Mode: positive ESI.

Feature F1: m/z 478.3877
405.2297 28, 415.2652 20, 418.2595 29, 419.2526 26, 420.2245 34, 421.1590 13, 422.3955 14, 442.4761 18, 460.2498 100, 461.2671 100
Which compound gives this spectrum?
Ion formula probably C29H52NO4+. Some main peaks are unassigned, so the spectrum may be mixed. tR 700 s.

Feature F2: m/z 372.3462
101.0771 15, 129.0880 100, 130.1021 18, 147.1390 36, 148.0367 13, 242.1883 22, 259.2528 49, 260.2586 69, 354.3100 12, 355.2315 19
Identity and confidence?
Ion formula probably C22H46NO3+. tR 702 s.

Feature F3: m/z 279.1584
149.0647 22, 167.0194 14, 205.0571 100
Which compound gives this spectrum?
Ion formula probably C16H23O4+. This scan alone may not settle the call. Some main peaks are unassigned, so the spectrum may be mixed. tR 704 s.

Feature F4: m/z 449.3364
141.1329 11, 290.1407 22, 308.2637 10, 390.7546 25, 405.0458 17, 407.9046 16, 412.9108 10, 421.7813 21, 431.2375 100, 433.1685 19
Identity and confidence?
Ion formula probably C26H45N2O4+. This scan alone may not settle the call. Some main peaks are unassigned, so the spectrum may be mixed. tR 705 s.

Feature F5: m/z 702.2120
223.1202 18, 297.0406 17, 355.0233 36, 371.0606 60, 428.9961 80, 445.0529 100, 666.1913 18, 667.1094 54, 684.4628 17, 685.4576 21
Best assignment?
Likely siloxane background ion. This scan alone may not settle the call. tR 709 s.

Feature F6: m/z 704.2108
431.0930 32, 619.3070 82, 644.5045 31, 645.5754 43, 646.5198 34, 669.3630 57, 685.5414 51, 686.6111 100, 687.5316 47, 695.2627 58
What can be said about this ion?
Likely siloxane background ion. This scan alone may not settle the call. tR 715 s.

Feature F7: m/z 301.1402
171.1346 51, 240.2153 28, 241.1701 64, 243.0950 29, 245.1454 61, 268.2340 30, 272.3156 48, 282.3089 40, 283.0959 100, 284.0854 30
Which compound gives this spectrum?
Composition C16H22NaO4+; not identified further. This scan alone may not settle the call. tR 722 s.

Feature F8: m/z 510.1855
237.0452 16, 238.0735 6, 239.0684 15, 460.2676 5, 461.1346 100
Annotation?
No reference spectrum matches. Candidate ion formulas, none certain: C26H28N3O8+ (score 0.36, explains 87%). tR 725 s.

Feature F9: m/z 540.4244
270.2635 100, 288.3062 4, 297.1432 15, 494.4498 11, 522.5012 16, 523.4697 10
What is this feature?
Ion formula probably C31H58NO6+. This scan alone may not settle the call. Some main peaks are unassigned, so the spectrum may be mixed. tR 739 s.

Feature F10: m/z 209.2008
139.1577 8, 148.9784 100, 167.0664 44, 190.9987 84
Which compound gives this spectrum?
Likely siloxane background ion. This scan alone may not settle the call. tR 741 s.

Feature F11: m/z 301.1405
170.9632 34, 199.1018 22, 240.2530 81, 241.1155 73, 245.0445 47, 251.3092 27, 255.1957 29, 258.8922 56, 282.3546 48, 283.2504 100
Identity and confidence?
Ion formula probably C16H22NaO4+. This scan alone may not settle the call. tR 745 s.

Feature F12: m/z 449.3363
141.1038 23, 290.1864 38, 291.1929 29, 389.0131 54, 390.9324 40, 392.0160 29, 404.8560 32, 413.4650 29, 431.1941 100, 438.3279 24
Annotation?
Ion formula probably C26H45N2O4+. This scan alone may not settle the call. Some main peaks are unassigned, so the spectrum may be mixed. tR 749 s.

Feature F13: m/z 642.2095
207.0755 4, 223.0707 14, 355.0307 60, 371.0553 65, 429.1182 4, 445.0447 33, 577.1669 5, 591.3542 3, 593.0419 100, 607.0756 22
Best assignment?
Likely siloxane background ion. This scan alone may not settle the call. tR 780 s.

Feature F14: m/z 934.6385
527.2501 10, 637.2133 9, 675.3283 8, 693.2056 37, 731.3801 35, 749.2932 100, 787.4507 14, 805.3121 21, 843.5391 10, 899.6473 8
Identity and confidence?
Ion formula probably C56H88NO10+. This scan alone may not settle the call. Some main peaks are unassigned, so the spectrum may be mixed. tR 783 s.

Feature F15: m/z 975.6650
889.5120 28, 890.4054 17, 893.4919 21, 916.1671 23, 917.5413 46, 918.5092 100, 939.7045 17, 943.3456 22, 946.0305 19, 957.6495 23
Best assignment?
Ion formula probably C58H91N2O10+. This ion alone may not settle the call. Some main peaks are unassigned, so the spectrum may be mixed. tR 784 s.

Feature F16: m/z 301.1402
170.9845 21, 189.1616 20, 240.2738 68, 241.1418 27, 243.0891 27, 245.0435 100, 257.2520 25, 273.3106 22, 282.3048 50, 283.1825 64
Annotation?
Ion formula probably C16H22NaO4+. tR 785 s.

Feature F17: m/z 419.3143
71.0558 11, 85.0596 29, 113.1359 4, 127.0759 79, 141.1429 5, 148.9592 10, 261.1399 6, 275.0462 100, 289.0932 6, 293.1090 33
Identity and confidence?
Ion formula probably C26H43O4+. Some main peaks are unassigned, so the spectrum may be mixed. tR 787 s.

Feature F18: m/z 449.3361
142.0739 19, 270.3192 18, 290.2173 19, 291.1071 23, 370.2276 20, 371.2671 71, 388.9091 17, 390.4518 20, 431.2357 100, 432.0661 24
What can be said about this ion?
Ion formula probably C26H45N2O4+. This scan alone may not settle the call. Some main peaks are unassigned, so the spectrum may be mixed. tR 789 s.

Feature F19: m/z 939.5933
631.4493 12, 632.2966 5, 639.4607 4, 659.4160 4, 661.4407 100 (C40H62NaO6+), 662.4382 40, 879.4234 5, 895.6584 6, 896.6927 5, 920.6061 3
Annotation?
Tentatively CC(C)(C)c1cc(CCC(=O)OCC(CO)(COC(=O)CCc2cc(C(C)(C)C)c(O)c(C(C)(C)C)c2)COC(=O)CCc2cc(C(C)(C)C)c(O)c(C(C)(C)C)c2)cc(C(C)(C)C)c1O (C56H84O10, [M+Na]+). This ion alone may not settle the call. tR 790 s.

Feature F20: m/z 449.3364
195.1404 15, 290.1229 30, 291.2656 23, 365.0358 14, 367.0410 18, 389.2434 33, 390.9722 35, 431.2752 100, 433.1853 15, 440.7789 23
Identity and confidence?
Ion formula probably C26H45N2O4+. This scan alone may not settle the call. Some main peaks are unassigned, so the spectrum may be mixed. tR 813 s.

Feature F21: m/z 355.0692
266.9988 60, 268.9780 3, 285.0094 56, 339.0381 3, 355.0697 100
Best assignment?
Likely siloxane background ion. tR 816 s.

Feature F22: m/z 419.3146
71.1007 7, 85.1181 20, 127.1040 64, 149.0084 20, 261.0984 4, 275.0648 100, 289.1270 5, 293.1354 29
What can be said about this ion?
Composition C26H43O4+; not identified further. This scan alone may not settle the call. Some main peaks are unassigned, so the spectrum may be mixed. tR 818 s.

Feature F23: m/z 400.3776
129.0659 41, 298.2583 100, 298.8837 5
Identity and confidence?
Composition C24H50NO3+; not identified further. Some main peaks are unassigned, so the spectrum may be mixed. tR 831 s.

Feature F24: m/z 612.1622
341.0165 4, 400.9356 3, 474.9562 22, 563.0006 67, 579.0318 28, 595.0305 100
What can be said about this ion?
Likely siloxane background ion. This scan alone may not settle the call. tR 843 s.

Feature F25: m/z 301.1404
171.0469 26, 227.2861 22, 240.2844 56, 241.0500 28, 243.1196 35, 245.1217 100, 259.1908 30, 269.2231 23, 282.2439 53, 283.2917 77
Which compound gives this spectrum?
Ion formula probably C16H22NaO4+. tR 844 s.

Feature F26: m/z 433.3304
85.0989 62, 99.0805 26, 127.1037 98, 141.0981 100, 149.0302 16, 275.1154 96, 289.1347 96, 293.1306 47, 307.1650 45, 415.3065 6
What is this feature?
Ion formula probably C27H45O4+. This scan alone may not settle the call. Some main peaks are unassigned, so the spectrum may be mixed. tR 845 s.

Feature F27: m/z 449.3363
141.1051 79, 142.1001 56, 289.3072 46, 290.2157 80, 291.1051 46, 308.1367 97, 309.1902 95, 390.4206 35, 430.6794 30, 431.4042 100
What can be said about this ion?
Ion formula probably C26H45N2O4+. This scan alone may not settle the call. Some main peaks are unassigned, so the spectrum may be mixed. tR 867 s.

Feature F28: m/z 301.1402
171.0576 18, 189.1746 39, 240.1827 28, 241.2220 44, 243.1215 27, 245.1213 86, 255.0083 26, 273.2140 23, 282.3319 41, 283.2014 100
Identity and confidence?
Ion formula probably C16H22NaO4+. This scan alone may not settle the call. tR 876 s.

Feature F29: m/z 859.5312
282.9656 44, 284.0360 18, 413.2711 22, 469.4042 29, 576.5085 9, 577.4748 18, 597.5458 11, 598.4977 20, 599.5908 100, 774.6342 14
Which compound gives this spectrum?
Ion formula probably C45H80O13P+. This scan alone may not settle the call. tR 900 s.

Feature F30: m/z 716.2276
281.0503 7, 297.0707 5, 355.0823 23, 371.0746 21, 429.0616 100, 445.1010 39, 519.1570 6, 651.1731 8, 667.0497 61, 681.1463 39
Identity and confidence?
Likely siloxane background ion. This scan alone may not settle the call. tR 902 s.

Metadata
Sample origin: Homo sapiens
Method: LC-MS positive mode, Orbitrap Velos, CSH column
Extract: modified Folch chloroform/methanol
Material: plasma
Dataset: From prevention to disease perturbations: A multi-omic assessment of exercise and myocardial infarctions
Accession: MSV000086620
